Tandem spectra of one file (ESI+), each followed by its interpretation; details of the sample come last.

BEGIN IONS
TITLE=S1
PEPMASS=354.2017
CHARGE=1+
77.0707 100 C2H9N2O+
116.0707 43 C5H10NO2+
309.2570 35
140.0704 25 C7H10NO2+
211.1436 15 C11H19N2O2+ (loss of C6H9NO3)
145.1010 12 C11H13+
70.0658 11 C4H8N+
76.0674 11
86.0969 9 C5H12N+
112.0759 7 C6H10NO+
337.2516 7
123.0791 7
337.2051 6
59.0604 6 C2H7N2+
160.0789 6
122.0713 6 C6H8N3+
149.1323 6 C11H17+
215.0846 6
72.0815 6 C4H10N+
126.0549 5 C6H8NO2+
309.1801 4 C16H25N2O4+ (loss of CH3NO)
164.0469 4
319.1649 4
227.1022 3
159.1167 3
END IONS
C17H28N3O5+; most likely C17H27N3O5 as [M+H]+. No structure assigned. Retention 230 s. CE 30.

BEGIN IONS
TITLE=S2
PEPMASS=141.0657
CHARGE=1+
123.0553 100 C6H7N2O+ (loss of H2O)
81.0453 99 C4H5N2+ (loss of C2H4O2)
122.0713 63
141.0657 35 C6H9N2O2+ precursor
122.0601 32
139.0865 22
139.1228 21
123.0917 14
139.0947 11
99.0920 11
112.0759 10
70.0658 10 C4H8N+ (loss of C2HNO2)
95.0608 9 C5H7N2+ (loss of CH2O2)
72.0815 9
113.1075 8
124.0586 7
86.0606 6 C4H8NO+ (loss of C2HNO)
139.0755 6
69.0706 5 C5H9+ (loss of CN2O2)
85.0402 5 C3H5N2O+ (loss of C3H4O)
97.0765 5 C5H9N2+ (loss of CO2)
96.0811 5
98.0604 5 C5H8NO+ (loss of HNCO)
82.0486 5
100.0760 4
86.0969 4
124.0752 4
82.0657 3
END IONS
C6H9N2O2+; most likely C6H8N2O2 as [M+H]+. No structure assigned. Retention 230 s. CE 30.
Structure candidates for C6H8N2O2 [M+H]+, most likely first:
imidazole propionate, O=C(O)CCc1c[nH]cn1, p=0.25
3-(1H-imidazol-2-yl)propanoic acid, O=C(O)CCc1ncc[nH]1, p=0.05
something else, p=0.70

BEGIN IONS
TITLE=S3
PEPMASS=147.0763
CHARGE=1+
102.0553 100 C4H8NO2+ (loss of CH3NO)
88.0398 47 C3H6NO2+ (loss of C2H5NO)
87.0558 23 C3H7N2O+ (loss of C2H4O2)
130.0499 17 C5H8NO3+ (loss of NH3)
130.1226 9
147.0759 9 C5H11N2O3+ precursor
60.0452 8 C2H6NO+ (loss of C3H5NO2)
85.0587 8
103.0586 7
105.0007 5
72.0815 5 C4H10N+ (loss of CHNO3)
131.0162 5
100.0219 5
86.9904 5
100.1125 4
128.0914 4
145.0979 4
145.0881 4
85.0112 3
75.0180 3
55.0188 3
76.0213 3
END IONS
Composition C5H11N2O3+; not identified further. Class: Carboxylic acids and derivatives. A better scan would help confirm this. Retention 232 s. CE 30.
Structure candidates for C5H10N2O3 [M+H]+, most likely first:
Asparagine methyl ester, COC(=O)C(N)CC(N)=O, p=0.18
something else, p=0.82

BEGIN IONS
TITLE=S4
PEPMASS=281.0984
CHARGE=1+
160.0789 100 C7H14NOS+ (loss of C3H7NO2S)
162.0945 12 C7H16NOS+ (loss of C3H5NO2S)
161.0823 10
204.0686 5 C8H14NO3S+ (loss of C2H7NS)
95.0859 4 C7H11+ (loss of C3H10N2O3S2)
81.0704 3
151.9834 3
86.0969 3
END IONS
Best ion formula, uncertain: C10H21N2O3S2+. This spectrum alone may not be enough to confirm it. Retention 235 s. CE 30.
Structure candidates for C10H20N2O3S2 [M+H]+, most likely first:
H-met-met-oh, CSCCC(N)C(=O)NC(CCSC)C(=O)O, p=0.47
something else, p=0.53

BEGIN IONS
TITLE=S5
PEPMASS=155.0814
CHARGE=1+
155.0813 100 C7H11N2O2+ precursor
95.0608 31 C5H7N2+ (loss of C2H4O2)
86.0969 14
126.0914 12
112.0871 12
84.0813 10 C5H10N+ (loss of C2HNO2)
70.0659 9 C4H8N+ (loss of C3H3NO2)
127.0866 9 C6H11N2O+ (loss of CO)
114.0647 8
138.0938 6
137.0708 5 C7H9N2O+ (loss of H2O)
153.1021 5
115.0868 4
136.0868 3
127.1230 3
125.0709 3 C6H9N2O+ (loss of CH2O)
138.0296 3
128.1070 3
72.0815 3 C4H10N+ (loss of C3HNO2)
153.1385 2
88.0398 2 C3H6NO2+ (loss of C4H5N)
132.0750 2
99.0921 2 C5H11N2+ (loss of C2O2)
89.0476 2
82.0657 2 C5H8N+ (loss of C2H3NO2)
139.0330 2
85.0765 2 C4H9N2+ (loss of C3H2O2)
112.0760 2 C6H10NO+ (loss of HNCO)
END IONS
C7H11N2O2+; most likely C7H10N2O2 as [M+H]+. No structure assigned. Retention 235 s. CE 30.

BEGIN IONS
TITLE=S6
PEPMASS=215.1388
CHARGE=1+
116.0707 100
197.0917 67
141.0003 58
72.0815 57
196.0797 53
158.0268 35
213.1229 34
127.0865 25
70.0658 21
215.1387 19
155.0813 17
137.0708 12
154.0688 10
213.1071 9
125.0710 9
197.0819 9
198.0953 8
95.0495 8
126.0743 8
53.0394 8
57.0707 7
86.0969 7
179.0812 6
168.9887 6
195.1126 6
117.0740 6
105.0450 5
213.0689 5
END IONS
C10H19N2O3+; most likely C10H18N2O3 as [M+H]+. No structure assigned. Retention 236 s. CE 30.

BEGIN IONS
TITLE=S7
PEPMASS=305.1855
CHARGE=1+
180.1017 100 C10H14NO2+ (loss of C7H11NO)
199.0533 19
181.1050 17
201.0689 10
173.1558 8
164.0704 8 C9H10NO2+ (loss of C8H15NO)
175.1624 8
124.0758 6 C7H10NO+ (loss of C10H15NO2)
146.0269 5
151.9833 5
86.0969 5 C5H12N+
123.0791 5
138.0912 4 C8H12NO+ (loss of C9H13NO2)
182.1173 4
174.1591 3
152.9912 3
166.0862 3
72.0815 3
END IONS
Best ion formula, uncertain: C17H25N2O3+. Retention 237 s. CE 30.

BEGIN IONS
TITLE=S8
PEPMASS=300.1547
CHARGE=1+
211.1075 100 C10H15N2O3+ (loss of C3H7NO2)
179.9934 61
169.0970 36 C8H13N2O2+ (loss of C5H9NO3)
151.9833 23
110.0715 23 C5H8N3+ (loss of C8H14O5)
132.0114 22
130.0651 22 C9H8N+ (loss of C4H14N2O5)
141.1021 19 C7H13N2O+ (loss of C6H9NO4)
150.0856 15
284.1025 15
78.0378 13
70.0659 13 C4H8N+
228.1129 13 C13H14N3O+ (loss of H8O4)
86.0970 12 C5H12N+
84.0813 12 C5H10N+
282.3463 11
114.0915 11 C6H12NO+ (loss of C7H10N2O4)
273.1342 10
74.0243 10 C2H4NO2+
212.1112 10
171.1125 10 C8H15N2O2+ (loss of C5H7NO3)
166.0610 10 C7H8N3O2+ (loss of C6H14O3)
116.0708 9 C5H10NO2+ (loss of C8H12N2O3)
148.0791 8
136.0756 7 C8H10NO+ (loss of C5H12N2O4)
150.0372 7
238.1181 7 C11H16N3O3+ (loss of C2H6O2)
122.0271 7
END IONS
Best ion formula, uncertain: C13H22N3O5+. This spectrum alone may not be enough to confirm it. Retention 237 s. CE 30.

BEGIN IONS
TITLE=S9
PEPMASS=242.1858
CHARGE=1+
197.1283 100 C10H17N2O2+ (loss of C2H7N)
242.1859 98 C12H24N3O2+ precursor
86.0970 83 C5H12N+ (loss of C7H12N2O2)
144.1018 49 C7H14NO2+ (loss of C5H10N2)
225.1231 47
129.0659 26 C5H9N2O2+ (loss of C7H15N)
210.0871 24
84.0449 22 C4H6NO+ (loss of C8H18N2O)
72.0815 19 C4H10N+ (loss of C8H14N2O2)
84.0813 16 C5H10N+ (loss of C7H14N2O2)
116.0708 9 C5H10NO2+ (loss of C7H14N2)
88.0398 9 C3H6NO2+ (loss of C9H18N2)
99.0921 9 C5H11N2+ (loss of C7H13NO2)
141.0657 9 C6H9N2O2+ (loss of C6H15N)
120.0389 8
198.1317 8
214.1183 7
145.1051 6
214.1912 6 C11H24N3O+ (loss of CO)
70.0658 5 C4H8N+ (loss of C8H16N2O2)
136.0754 5
195.0425 5
226.1271 4
240.1017 4
98.0968 4
164.0817 4
69.0706 3
116.1071 3
END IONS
Best ion formula, uncertain: C12H24N3O2+. This spectrum alone may not be enough to confirm it. The spectrum may be mixed. Retention 238 s. CE 30.

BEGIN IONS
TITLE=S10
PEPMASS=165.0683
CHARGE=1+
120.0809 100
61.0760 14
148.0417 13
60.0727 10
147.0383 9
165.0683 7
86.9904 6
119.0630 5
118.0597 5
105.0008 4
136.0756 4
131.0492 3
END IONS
Best ion formula, uncertain: C5H13N2O2S+. This ion alone may not settle the call. Some main peaks are unassigned, so the spectrum may be mixed. Retention 238 s. CE 30.

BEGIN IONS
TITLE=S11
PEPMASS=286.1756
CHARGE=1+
116.0707 100 C5H10NO2+ (loss of C8H14N2O2)
127.1104 57
70.0658 55 C4H8N+
136.0700 45
72.0815 33 C4H10N+
151.9833 32
143.1178 28 C7H15N2O+ (loss of C6H9NO3)
269.0373 21
132.0113 18
166.0264 18
183.1489 18 C10H19N2O+ (loss of C3H5NO3)
157.1334 18 C8H17N2O+ (loss of C5H7NO3)
86.0969 18 C5H12N+
78.0378 17
164.0924 16 C6H14NO4+ (loss of C7H10N2)
74.0243 15 C2H4NO2+
134.0632 14
111.0443 13 C6H7O2+ (loss of C7H17N3O2)
105.9782 13
137.0733 13
171.1125 12 C8H15N2O2+ (loss of C5H9NO2)
187.1074 11 C8H15N2O3+ (loss of C5H9NO)
229.0968 11
110.0714 10 C5H8N3+ (loss of C8H16O4)
134.0546 10
119.0437 10
165.0957 10
107.9938 10
END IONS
Best ion formula, uncertain: C13H24N3O4+. Retention 238 s. CE 30.
Structure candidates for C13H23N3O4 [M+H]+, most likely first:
CC(C)CC(N)C(=O)NCC(=O)N1CCCC1C(=O)O, p=0.15
Gly-Leu-Pro, CC(C)CC(NC(=O)CN)C(=O)N1CCCC1C(=O)O, p=0.10
Val-Ala-Pro, CC(NC(=O)C(N)C(C)C)C(=O)N1CCCC1C(=O)O, p=0.08
Ala-Val-Pro, CC(N)C(=O)NC(C(=O)N1CCCC1C(=O)O)C(C)C, p=0.05
Gly-Ile-Pro, CCC(C)C(NC(=O)CN)C(=O)N1CCCC1C(=O)O, p=0.05
something else, p=0.57

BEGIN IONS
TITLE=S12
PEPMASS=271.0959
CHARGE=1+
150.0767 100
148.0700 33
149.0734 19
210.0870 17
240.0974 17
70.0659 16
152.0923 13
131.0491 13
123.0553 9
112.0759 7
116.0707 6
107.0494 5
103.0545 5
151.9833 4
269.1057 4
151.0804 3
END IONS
Small ions: 152.0923 C5H14NO4+, 123.0553 C6H7N2O+, 116.0707 C5H10NO2+, 112.0759 C6H10NO+, 70.0659 C4H8N+. Possible markers: 70.0659 (proline immonium). No confident formula. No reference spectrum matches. Retention 239 s. CE 30.

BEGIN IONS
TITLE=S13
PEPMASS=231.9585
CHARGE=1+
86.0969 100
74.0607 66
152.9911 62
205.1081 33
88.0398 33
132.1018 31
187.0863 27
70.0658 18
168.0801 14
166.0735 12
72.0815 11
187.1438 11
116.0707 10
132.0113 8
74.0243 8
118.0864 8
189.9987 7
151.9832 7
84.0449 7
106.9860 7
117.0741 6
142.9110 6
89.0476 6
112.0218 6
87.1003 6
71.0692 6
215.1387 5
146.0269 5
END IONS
No confident formula. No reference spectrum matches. Retention 239 s. CE 30.

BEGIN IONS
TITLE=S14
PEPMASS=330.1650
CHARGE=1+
211.1073 100 C10H15N2O3+ (loss of C4H9NO3)
118.0864 49 C5H12NO2+
144.0654 49 C6H10NO3+ (loss of C8H14N2O3)
141.1021 48 C7H13N2O+ (loss of C7H11NO5)
120.0656 43 C4H10NO3+
116.0708 40 C5H10NO2+
312.1547 35 C14H22N3O5+ (loss of H2O)
70.0655 34 C4H8N+
169.0969 28 C8H13N2O2+ (loss of C6H11NO4)
86.0969 28 C5H12N+
74.0603 22 C3H8NO+
186.1235 19 C8H16N3O2+ (loss of C6H8O4)
267.1738 17
72.0811 16 C4H10N+
269.0374 13
156.0766 13 C6H10N3O2+ (loss of C8H14O4)
212.1109 12
102.0553 12 C4H8NO2+
266.1494 11 C13H20N3O3+ (loss of CH2O2 + H2O)
110.0715 10 C5H8N3+
285.1844 9
313.1584 7
217.1181 6 C9H17N2O4+ (loss of C5H7NO2)
183.1490 6 C10H19N2O+ (loss of C4H5NO5)
84.0813 6 C5H10N+
132.1018 6 C6H14NO2+ (loss of C8H10N2O4)
187.1441 5 C9H19N2O2+ (loss of C5H5NO4)
98.0604 5 C5H8NO+
END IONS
C14H24N3O6+; most likely C14H23N3O6 as [M+H]+. No structure assigned. Retention 239 s. CE 30.

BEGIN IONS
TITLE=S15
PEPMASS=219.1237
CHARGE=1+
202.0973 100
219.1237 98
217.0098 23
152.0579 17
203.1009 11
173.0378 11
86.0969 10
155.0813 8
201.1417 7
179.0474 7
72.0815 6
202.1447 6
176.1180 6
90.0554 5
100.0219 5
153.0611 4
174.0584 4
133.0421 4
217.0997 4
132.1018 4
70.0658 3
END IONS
Neutral losses: NH3 to 202.0973. Candidate ion formulas, none certain: C11H15N4O+ (33% of fragment height). The first would be C11H14N4O as [M+H]+. Under C11H15N4O+: fragments: 202.0973 C11H12N3O+, 176.1180 C10H14N3+, 86.0969 C5H12N+, 72.0815 C4H10N+. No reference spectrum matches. Retention 241 s. CE 30.

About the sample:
Organism: Mus musculus gut microbiota
Instrument: Thermo Q Exactive Orbitrap
Study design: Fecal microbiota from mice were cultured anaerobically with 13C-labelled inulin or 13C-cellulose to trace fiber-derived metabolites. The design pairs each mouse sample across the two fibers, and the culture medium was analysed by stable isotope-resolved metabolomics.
Time: 24 h
Method: HILIC positive mode
Treatment: 13C-inulin
Material: culture medium of fecal microbiota
Dose: 4 g/L
Data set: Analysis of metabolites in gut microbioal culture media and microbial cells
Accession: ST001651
